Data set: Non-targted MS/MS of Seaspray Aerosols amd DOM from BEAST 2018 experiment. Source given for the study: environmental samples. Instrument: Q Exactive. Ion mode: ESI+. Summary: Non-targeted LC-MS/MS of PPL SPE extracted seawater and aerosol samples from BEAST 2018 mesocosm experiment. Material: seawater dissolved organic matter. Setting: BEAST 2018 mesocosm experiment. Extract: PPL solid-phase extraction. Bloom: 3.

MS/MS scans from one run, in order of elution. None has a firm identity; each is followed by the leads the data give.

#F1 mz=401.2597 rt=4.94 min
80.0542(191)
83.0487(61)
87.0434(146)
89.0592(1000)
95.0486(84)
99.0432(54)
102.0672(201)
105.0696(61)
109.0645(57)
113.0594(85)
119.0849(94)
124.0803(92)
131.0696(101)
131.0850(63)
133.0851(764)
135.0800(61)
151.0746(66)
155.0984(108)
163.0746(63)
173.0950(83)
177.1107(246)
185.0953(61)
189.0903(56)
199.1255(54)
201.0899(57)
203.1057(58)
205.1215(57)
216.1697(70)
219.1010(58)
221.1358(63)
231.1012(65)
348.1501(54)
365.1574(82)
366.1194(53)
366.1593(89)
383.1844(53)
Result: Low-mass fragments fit 151.0746 C9H11O2+, 135.0800 C9H11O+, 133.0851 C6H13O3+, 131.0850 C10H11+, 131.0696 C6H11O3+, 119.0849 C9H11+, 113.0594 C6H9O2+, 109.0645 C7H9O+, 105.0696 C8H9+, 99.0432 C5H7O2+, 95.0486 C6H7O+, 89.0592 C4H9O2+, 87.0434 C4H7O2+, 83.0487 C5H7O+. Possible markers: 133.0851 (polyethylene glycol unit), 89.0592 (polyethylene glycol unit).

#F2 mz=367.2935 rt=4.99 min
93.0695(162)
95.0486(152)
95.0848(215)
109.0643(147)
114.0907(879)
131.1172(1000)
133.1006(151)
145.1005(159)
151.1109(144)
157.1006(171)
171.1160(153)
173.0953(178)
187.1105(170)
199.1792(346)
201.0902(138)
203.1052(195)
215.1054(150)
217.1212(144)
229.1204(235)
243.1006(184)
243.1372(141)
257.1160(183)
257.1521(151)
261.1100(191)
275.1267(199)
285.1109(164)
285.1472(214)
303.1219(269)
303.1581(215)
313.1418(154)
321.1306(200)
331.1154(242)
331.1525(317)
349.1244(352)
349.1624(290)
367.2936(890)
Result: Low-mass fragments fit 157.1006 C12H13+, 151.1109 C10H15O+, 145.1005 C11H13+, 133.1006 C10H13+, 131.1172 C6H15N2O+, 114.0907 C6H12NO+, 109.0643 C7H9O+, 95.0848 C7H11+, 95.0486 C6H7O+, 93.0695 C7H9+.

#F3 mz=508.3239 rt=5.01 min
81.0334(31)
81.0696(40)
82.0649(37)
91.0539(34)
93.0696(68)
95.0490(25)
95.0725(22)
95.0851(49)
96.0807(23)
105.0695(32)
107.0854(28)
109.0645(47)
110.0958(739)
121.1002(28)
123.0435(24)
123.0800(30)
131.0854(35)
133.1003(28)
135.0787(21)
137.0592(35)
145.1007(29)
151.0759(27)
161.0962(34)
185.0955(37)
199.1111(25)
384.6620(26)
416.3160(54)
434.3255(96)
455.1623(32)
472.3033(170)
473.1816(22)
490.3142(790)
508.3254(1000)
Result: Ion C28H46NO7+, likely [M+H]+ of C28H45NO7; structure open. (p = 0.89).
Peak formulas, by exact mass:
  508.3254: precursor
  490.3142: C28H44NO6+
  472.3033: C28H42NO5+
  185.0955: C13H13O+
  137.0592: C8H9O2+
  131.0854: C10H11+
  110.0958: C7H12N+
  109.0645: C7H9O+
  105.0695: C8H9+
  95.0851: C7H11+
  93.0696: C7H9+
  91.0539: C7H7+
  82.0649: C5H8N+
  81.0696: C6H9+

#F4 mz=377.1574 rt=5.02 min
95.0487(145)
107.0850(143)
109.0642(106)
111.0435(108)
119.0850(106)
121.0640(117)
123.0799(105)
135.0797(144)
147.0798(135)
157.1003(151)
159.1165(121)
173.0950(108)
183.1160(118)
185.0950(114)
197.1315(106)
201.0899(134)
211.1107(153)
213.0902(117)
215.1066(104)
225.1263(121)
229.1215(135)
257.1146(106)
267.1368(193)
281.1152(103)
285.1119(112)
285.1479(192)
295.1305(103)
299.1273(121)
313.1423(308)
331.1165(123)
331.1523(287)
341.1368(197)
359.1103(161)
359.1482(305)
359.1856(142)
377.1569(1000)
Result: Tentative composition C20H25O7+. (p = 0.87).
Peak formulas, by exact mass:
  377.1569: precursor
  341.1368: C20H21O5+
  331.1523: C19H23O5+
  331.1165: C18H19O6+
  313.1423: C19H21O4+
  295.1305: C19H19O3+
  281.1152: C18H17O3+
  267.1368: C18H19O2+
  257.1146: C16H17O3+
  229.1215: C15H17O2+
  225.1263: C16H17O+
  213.0902: C14H13O2+
  211.1107: C15H15O+
  201.0899: C13H13O2+
  197.1315: C15H17+
  185.0950: C13H13O+
  183.1160: C14H15+
  173.0950: C12H13O+
  159.1165: C12H15+
  157.1003: C12H13+
  147.0798: C10H11O+
  135.0797: C9H11O+
  123.0799: C8H11O+
  121.0640: C8H9O+
  119.0850: C9H11+
  111.0435: C6H7O2+
  109.0642: C7H9O+
  107.0850: C8H11+
  95.0487: C6H7O+
Structure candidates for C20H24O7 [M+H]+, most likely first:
  Ailanthone, C=C1C(O)C2(O)OCC34C(CC5C(C)=CC(=O)C(O)C5(C)C23)OC(=O)CC14 (23%)
  Shinjudilactone, CC1=CC(=O)C(O)C2(C)C1CC1OC(=O)CC3C(C)C4(O)C(=O)OCC13C42 (4%)
  other (73%)

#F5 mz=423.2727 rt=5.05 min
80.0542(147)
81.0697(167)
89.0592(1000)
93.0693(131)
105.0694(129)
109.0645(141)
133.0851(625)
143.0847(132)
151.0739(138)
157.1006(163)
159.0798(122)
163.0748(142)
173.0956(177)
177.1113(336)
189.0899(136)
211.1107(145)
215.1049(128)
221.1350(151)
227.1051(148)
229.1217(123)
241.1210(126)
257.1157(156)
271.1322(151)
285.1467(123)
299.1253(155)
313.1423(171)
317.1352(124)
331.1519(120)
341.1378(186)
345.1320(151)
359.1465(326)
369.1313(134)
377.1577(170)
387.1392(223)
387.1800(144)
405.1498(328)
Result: Low-mass fragments fit 157.1006 C12H13+, 143.0847 C11H11+, 133.0851 C6H13O3+, 109.0645 C7H9O+, 105.0694 C8H9+, 93.0693 C7H9+, 89.0592 C4H9O2+, 81.0697 C6H9+. Possible markers: 133.0851 (polyethylene glycol unit), 89.0592 (polyethylene glycol unit).

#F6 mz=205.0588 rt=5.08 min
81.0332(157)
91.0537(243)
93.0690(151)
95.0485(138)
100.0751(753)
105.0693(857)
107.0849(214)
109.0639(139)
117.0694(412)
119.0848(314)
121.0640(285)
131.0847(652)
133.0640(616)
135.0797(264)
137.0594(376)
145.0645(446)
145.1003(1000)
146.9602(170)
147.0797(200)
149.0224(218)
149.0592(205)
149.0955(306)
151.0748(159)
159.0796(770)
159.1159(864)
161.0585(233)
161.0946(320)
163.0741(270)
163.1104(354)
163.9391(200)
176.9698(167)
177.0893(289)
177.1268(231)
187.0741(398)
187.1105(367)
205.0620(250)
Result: The ion is C6H15NaO4P+. Another ion of the same compound would help confirm this. Some main peaks are unassigned, so the spectrum may be mixed.

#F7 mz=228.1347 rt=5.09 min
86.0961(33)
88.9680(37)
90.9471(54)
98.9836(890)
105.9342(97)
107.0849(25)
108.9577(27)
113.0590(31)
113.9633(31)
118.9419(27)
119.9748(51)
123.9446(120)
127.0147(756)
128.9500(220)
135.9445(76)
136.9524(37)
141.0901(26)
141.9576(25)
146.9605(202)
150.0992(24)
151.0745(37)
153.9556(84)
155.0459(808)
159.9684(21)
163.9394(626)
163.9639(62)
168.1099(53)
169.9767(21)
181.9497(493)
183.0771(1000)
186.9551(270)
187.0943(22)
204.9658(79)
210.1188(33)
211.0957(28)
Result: Tentative composition C8H23NO4P+. This spectrum alone may not be enough to confirm it. (p = 0.81).
Peak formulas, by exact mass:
  183.0771: C6H16O4P+
  155.0459: C4H12O4P+
  127.0147: C2H8O4P+
  98.9836: H4O4P+
Structure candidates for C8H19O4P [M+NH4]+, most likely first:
  butyl diethyl phosphate, CCCCOP(=O)(OCC)OCC (29%)
  other (71%)

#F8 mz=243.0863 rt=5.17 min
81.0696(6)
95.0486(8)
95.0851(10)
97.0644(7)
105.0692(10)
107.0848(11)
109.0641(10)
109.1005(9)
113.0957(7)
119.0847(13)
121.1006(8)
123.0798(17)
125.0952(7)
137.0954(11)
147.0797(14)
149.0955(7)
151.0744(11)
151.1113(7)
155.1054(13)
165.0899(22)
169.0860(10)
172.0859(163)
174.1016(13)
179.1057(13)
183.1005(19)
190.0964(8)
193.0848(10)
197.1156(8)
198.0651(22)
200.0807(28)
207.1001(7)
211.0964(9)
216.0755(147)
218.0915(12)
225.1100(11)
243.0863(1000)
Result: [M+H]+ of C12H10N4O2; probably lumichrome, Cc1cc2nc3[nH]c(=O)[nH]c(=O)c3nc2cc1C or a near isomer. Likely class: Pteridines and derivatives. (p = 0.89).
Peak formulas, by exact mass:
  243.0863: precursor
  216.0755: C11H10N3O2+
  200.0807: C11H10N3O+
  198.0651: C11H8N3O+
  172.0859: C10H10N3+
  147.0797: C10H11O+
  119.0847: C9H11+
  105.0692: C8H9+
  95.0486: C6H7O+

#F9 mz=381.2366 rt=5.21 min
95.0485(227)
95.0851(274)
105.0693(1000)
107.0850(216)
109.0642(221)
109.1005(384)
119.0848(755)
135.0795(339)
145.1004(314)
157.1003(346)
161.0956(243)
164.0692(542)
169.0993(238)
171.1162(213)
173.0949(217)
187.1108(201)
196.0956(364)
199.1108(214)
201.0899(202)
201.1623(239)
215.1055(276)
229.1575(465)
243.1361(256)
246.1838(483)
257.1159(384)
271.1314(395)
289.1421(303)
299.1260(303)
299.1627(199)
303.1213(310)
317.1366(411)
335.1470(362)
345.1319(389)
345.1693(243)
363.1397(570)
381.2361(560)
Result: Low-mass fragments fit 171.1162 C13H15+, 157.1003 C12H13+, 145.1004 C11H13+, 135.0795 C9H11O+, 119.0848 C9H11+, 109.1005 C8H13+, 109.0642 C7H9O+, 107.0850 C8H11+, 105.0693 C8H9+, 95.0851 C7H11+, 95.0485 C6H7O+.

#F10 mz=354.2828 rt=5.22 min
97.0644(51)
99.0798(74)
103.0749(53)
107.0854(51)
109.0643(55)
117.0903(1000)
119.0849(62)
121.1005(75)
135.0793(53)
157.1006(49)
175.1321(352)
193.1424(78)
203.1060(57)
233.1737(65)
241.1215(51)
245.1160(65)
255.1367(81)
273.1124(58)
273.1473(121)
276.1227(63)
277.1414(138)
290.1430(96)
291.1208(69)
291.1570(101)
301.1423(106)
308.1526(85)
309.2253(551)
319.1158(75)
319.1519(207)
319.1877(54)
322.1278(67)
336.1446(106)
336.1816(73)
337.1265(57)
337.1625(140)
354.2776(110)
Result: Ion C17H40NO6+, likely [M+NH4]+ of C17H36O6; structure open. (p = 0.84).
Peak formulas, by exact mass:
  309.2253: C15H33O6+
  193.1424: C9H21O4+
  175.1321: C9H19O3+
  157.1006: C12H13+
  135.0793: C9H11O+
  121.1005: C9H13+
  119.0849: C9H11+
  117.0903: C6H13O2+
  109.0643: C7H9O+
  107.0854: C8H11+
  103.0749: C5H11O2+
  99.0798: C6H11O+
  97.0644: C6H9O+

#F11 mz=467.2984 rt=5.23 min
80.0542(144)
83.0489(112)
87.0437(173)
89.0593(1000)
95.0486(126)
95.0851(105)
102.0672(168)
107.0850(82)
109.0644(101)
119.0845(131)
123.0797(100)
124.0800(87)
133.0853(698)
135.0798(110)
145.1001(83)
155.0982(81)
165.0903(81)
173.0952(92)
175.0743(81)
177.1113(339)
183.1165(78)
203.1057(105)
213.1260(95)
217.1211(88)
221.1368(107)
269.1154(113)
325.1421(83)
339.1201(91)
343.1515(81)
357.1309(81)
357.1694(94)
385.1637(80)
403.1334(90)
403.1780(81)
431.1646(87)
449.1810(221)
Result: Ranked ion formulas (unconfirmed): C26H43O7+ (82% of fragment height). Low-mass fragments fit 165.0903 C10H13O2+, 145.1001 C11H13+, 135.0798 C9H11O+, 133.0853 C6H13O3+, 123.0797 C8H11O+, 119.0845 C9H11+, 109.0644 C7H9O+, 107.0850 C8H11+, 95.0851 C7H11+, 95.0486 C6H7O+, 89.0593 C4H9O2+, 87.0437 C4H7O2+, 83.0489 C5H7O+. Possible markers: 133.0853 (polyethylene glycol unit), 89.0593 (polyethylene glycol unit).

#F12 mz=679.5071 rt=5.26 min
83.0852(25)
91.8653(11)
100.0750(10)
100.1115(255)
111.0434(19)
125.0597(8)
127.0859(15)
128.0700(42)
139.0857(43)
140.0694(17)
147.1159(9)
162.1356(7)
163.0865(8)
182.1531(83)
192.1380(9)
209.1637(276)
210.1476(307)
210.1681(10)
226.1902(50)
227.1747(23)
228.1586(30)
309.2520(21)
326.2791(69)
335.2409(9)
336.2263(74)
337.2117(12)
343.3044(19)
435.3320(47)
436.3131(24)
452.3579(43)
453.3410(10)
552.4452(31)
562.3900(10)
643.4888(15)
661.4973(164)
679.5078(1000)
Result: [M+H]+ of C36H66N6O6; a weak lead is O=C1CCCCC(=O)NCCCCCCNC(=O)CCCCC(=O)NCCCCCCNC(=O)CCCCC(=O)NCCCCCCN1 or something close to it. Likely class: Lactams. (p = 0.51).
Peak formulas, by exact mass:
  679.5078: precursor
  661.4973: C36H65N6O5+
  552.4452: C30H58N5O4+
  435.3320: C26H45NO4+•
  343.3044: C18H39N4O2+
  336.2263: C18H30N3O3+
  309.2520: C18H33N2O2+
  228.1586: C12H22NO3+
  227.1747: C12H23N2O2+
  226.1902: C12H24N3O+
  210.1476: C12H20NO2+
  209.1637: C12H21N2O+
  182.1531: C11H20NO+
  140.0694: C7H10NO2+
  139.0857: C7H11N2O+
  128.0700: C6H10NO2+
  127.0859: C6H11N2O+
  111.0434: C6H7O2+
  100.1115: C6H14N+
  83.0852: C6H11+
Structure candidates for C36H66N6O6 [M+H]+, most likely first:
  O=C1CCCCC(=O)NCCCCCCNC(=O)CCCCC(=O)NCCCCCCNC(=O)CCCCC(=O)NCCCCCCN1 (35%)
  other (65%)

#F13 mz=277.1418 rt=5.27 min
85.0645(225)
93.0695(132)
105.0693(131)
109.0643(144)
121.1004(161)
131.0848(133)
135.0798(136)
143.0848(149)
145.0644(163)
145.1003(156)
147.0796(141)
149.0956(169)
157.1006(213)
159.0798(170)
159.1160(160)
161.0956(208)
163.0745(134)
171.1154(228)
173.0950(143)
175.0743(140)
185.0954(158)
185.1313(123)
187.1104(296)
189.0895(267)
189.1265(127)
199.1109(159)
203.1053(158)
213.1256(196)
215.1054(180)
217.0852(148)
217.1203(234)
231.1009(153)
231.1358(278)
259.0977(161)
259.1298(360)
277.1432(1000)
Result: The ion is C16H21O4+. (p = 0.99).
Peak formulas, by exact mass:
  277.1432: precursor
  231.1358: C15H19O2+
  231.1009: C14H15O3+
  217.1203: C14H17O2+
  217.0852: C13H13O3+
  215.1054: C14H15O2+
  213.1256: C15H17O+
  203.1053: C13H15O2+
  199.1109: C14H15O+
  189.1265: C13H17O+
  189.0895: C12H13O2+
  187.1104: C13H15O+
  185.1313: C14H17+
  185.0954: C13H13O+
  175.0743: C11H11O2+
  173.0950: C12H13O+
  171.1154: C13H15+
  163.0745: C10H11O2+
  161.0956: C11H13O+
  159.1160: C12H15+
  159.0798: C11H11O+
  157.1006: C12H13+
  149.0956: C10H13O+
  147.0796: C10H11O+
  145.1003: C11H13+
  145.0644: C10H9O+
  143.0848: C11H11+
  135.0798: C9H11O+
  131.0848: C10H11+
  121.1004: C9H13+
  109.0643: C7H9O+
  105.0693: C8H9+
  93.0695: C7H9+
  85.0645: C5H9O+

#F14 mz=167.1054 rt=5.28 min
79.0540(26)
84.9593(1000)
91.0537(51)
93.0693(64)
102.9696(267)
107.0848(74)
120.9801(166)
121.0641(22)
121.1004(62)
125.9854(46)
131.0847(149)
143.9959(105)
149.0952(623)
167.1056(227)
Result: The ion is C10H15O2+. Some main peaks are unassigned, so the spectrum may be mixed.

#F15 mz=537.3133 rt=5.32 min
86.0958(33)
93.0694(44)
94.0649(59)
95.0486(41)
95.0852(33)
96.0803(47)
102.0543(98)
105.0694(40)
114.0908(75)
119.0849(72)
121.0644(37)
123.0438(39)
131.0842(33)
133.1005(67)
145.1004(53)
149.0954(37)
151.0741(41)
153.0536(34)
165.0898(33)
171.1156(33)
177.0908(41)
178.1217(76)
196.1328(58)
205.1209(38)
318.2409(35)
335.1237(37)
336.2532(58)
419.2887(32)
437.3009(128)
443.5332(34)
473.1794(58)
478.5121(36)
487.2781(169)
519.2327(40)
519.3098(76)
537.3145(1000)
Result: The ion is C28H45N2O8+. This scan alone may not settle the call. (p = 0.96).
Peak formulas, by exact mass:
  537.3145: precursor
  487.2781: C27H39N2O6+
  419.2887: C24H39N2O4+
  336.2532: C23H32N2+•
  318.2409: C20H32NO2+
  205.1209: C13H17O2+
  196.1328: C11H18NO2+
  178.1217: C11H16NO+
  177.0908: C11H13O2+
  171.1156: C13H15+
  165.0898: C10H13O2+
  153.0536: C8H9O3+
  151.0741: C9H11O2+
  149.0954: C10H13O+
  145.1004: C11H13+
  133.1005: C10H13+
  131.0842: C10H11+
  123.0438: C7H7O2+
  121.0644: C8H9O+
  119.0849: C9H11+
  114.0908: C6H12NO+
  105.0694: C8H9+
  102.0543: C4H8NO2+
  96.0803: C6H10N+
  95.0852: C7H11+
  95.0486: C6H7O+
  94.0649: C6H8N+
  93.0694: C7H9+
  86.0958: C5H12N+

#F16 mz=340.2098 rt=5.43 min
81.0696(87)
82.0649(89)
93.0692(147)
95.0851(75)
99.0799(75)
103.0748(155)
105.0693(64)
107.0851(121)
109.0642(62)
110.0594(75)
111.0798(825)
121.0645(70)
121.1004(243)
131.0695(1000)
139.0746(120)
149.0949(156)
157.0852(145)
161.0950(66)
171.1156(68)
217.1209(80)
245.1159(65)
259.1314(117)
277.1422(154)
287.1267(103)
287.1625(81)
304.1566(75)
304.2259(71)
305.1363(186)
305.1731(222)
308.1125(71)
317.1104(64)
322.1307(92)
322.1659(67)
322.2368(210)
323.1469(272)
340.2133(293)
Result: Tentative composition C18H30NO5+. (p = 0.59).
Peak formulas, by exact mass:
  340.2133: precursor
  305.1731: C18H25O4+
  287.1625: C18H23O3+
  277.1422: C16H21O4+
  259.1314: C16H19O3+
  245.1159: C15H17O3+
  171.1156: C13H15+
  161.0950: C11H13O+
  157.0852: C8H13O3+
  149.0949: C10H13O+
  139.0746: C8H11O2+
  131.0695: C6H11O3+
  121.1004: C9H13+
  121.0645: C8H9O+
  111.0798: C7H11O+
  110.0594: C6H8NO+
  109.0642: C7H9O+
  107.0851: C8H11+
  105.0693: C8H9+
  103.0748: C5H11O2+
  99.0799: C6H11O+
  95.0851: C7H11+
  93.0692: C7H9+
  82.0649: C5H8N+
  81.0696: C6H9+
